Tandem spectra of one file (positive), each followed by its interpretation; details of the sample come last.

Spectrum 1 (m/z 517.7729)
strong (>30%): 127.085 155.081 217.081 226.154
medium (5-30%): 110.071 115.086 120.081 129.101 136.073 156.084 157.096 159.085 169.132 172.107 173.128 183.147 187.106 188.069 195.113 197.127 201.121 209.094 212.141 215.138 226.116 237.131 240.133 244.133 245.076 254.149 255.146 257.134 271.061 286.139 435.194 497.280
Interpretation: By mass alone: 115.086 C5H11N2O+. It comes off at 3.7 min.

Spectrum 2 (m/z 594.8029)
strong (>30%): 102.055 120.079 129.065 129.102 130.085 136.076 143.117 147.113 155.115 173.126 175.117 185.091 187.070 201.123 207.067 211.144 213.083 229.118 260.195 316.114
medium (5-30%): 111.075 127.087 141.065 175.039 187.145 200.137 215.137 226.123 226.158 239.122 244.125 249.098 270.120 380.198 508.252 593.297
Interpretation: By mass alone: 127.087 C6H11N2O+, 102.055 C4H8NO2+. It comes off at 3.7 min.

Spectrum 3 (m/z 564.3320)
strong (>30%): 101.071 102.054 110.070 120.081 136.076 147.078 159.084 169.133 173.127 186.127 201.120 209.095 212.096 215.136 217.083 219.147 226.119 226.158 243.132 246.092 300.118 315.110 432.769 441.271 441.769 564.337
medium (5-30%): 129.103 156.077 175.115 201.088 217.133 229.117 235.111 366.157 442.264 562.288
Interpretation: By mass alone: 136.076 C8H10NO+, 102.054 C4H8NO2+, 101.071 C4H9N2O+. It comes off at 3.7 min.

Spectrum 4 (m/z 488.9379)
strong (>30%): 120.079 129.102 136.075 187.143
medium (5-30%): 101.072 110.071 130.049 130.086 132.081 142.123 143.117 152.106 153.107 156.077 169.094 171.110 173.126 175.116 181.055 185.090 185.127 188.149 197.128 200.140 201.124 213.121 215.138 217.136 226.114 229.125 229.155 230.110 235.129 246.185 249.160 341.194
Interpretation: By mass alone: 142.123 C8H16NO+, 132.081 C9H10N+, 101.072 C4H9N2O+. It comes off at 3.8 min.

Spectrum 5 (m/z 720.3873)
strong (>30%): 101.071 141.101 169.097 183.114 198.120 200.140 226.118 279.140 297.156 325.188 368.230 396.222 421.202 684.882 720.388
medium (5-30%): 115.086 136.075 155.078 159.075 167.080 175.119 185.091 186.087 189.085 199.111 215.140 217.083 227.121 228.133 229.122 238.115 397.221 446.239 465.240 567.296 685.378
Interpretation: By mass alone: 115.086 C5H11N2O+, 101.071 C4H9N2O+. It comes off at 3.8 min.

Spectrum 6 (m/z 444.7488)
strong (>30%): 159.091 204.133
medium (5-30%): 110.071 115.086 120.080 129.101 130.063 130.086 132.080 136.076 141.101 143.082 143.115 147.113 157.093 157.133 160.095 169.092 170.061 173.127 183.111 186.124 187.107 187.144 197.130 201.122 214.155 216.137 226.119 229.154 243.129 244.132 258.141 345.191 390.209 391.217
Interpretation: By mass alone: 136.076 C8H10NO+, 115.086 C5H11N2O+. It comes off at 3.8 min.

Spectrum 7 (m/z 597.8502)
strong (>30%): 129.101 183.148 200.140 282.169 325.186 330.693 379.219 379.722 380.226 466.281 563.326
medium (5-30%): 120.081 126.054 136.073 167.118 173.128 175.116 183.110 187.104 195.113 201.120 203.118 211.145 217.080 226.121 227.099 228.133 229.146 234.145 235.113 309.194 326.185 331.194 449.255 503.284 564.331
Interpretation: Unassigned. It comes off at 3.8 min.

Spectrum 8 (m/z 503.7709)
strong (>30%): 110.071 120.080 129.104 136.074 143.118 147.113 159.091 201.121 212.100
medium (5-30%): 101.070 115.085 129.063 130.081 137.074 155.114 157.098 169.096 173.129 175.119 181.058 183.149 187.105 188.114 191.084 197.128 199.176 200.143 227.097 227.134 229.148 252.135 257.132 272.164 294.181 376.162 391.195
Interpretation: By mass alone: 115.085 C5H11N2O+, 101.070 C4H9N2O+. It comes off at 3.8 min.

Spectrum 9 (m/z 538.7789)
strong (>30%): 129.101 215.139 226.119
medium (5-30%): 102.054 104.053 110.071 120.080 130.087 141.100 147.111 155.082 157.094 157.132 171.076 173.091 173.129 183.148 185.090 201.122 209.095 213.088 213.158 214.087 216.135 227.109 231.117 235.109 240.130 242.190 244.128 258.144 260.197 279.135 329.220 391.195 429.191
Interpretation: By mass alone: 102.054 C4H8NO2+. It comes off at 3.8 min.

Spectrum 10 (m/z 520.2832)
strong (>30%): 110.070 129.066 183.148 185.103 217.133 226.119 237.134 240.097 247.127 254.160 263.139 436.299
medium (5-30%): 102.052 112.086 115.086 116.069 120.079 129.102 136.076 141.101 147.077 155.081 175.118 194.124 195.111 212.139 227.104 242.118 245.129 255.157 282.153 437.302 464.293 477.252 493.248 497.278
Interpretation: By mass alone: 136.076 C8H10NO+, 116.069 C5H10NO2+, 115.086 C5H11N2O+. It comes off at 3.8 min.

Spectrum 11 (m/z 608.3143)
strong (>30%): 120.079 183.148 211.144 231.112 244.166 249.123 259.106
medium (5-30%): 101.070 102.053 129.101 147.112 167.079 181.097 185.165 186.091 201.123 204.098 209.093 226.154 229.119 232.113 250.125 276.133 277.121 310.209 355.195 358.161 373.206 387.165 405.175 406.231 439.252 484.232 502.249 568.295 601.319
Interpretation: By mass alone: 102.053 C4H8NO2+, 101.070 C4H9N2O+. It comes off at 3.9 min.

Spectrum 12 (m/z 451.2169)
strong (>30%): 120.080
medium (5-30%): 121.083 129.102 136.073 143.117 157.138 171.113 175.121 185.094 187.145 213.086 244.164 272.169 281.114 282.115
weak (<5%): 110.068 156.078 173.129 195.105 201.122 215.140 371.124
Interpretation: C21H31N4O7+; most likely C21H30N4O7 as [M+H]+. No structure assigned. It comes off at 3.9 min.
Peak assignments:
143.117 C7H15N2O+
171.113 C8H15N2O2+
173.129 C8H17N2O2+
201.122 C9H17N2O3+
213.086 C9H13N2O4+
215.140 C10H19N2O3+
244.164 C11H22N3O3+

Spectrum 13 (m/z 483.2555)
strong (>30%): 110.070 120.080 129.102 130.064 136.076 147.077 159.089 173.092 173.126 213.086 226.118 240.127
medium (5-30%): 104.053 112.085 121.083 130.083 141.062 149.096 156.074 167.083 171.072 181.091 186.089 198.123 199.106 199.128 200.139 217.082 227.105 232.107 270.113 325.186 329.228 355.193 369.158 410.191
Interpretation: No confident match or formula. It comes off at 3.9 min.

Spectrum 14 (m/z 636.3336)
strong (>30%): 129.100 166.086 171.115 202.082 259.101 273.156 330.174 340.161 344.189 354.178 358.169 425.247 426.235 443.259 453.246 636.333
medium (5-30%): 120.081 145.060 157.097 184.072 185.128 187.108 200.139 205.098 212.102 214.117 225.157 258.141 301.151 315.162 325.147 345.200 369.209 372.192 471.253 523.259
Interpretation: C29H46N7O9+; most likely C29H45N7O9 as [M+H]+. No structure assigned. It comes off at 3.9 min.
Peak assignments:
145.060 C5H9N2O3+
157.097 C7H13N2O2+
166.086 C9H12NO2+
185.128 C9H17N2O2+
187.108 C8H15N2O3+
200.139 C9H18N3O2+
205.098 C11H13N2O2+
212.102 C9H14N3O3+
214.117 C9H16N3O3+
258.141 C6H20N5O6+
273.156 C11H21N4O4+
372.192 C20H26N3O4+
523.259 C26H39N2O9+
636.333 C29H46N7O9+ precursor

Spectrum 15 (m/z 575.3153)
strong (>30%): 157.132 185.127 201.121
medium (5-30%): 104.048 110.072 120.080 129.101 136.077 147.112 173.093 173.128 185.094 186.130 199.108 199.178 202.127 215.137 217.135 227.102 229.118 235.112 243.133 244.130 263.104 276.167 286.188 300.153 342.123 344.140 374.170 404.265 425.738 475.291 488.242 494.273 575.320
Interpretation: By mass alone: 147.112 C6H15N2O2+. It comes off at 3.9 min.

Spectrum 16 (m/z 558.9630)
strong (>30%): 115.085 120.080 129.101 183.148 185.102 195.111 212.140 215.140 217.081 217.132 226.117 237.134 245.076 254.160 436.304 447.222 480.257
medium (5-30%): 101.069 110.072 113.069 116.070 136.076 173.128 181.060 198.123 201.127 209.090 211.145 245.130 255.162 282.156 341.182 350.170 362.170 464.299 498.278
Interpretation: By mass alone: 116.070 C5H10NO2+, 115.085 C5H11N2O+. It comes off at 3.9 min.

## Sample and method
Organism or sample type: Mus musculus
Acquired on: maXis
Preparation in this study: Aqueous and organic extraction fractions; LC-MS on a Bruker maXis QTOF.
Extract: aqueous
Study: Mouse dataset
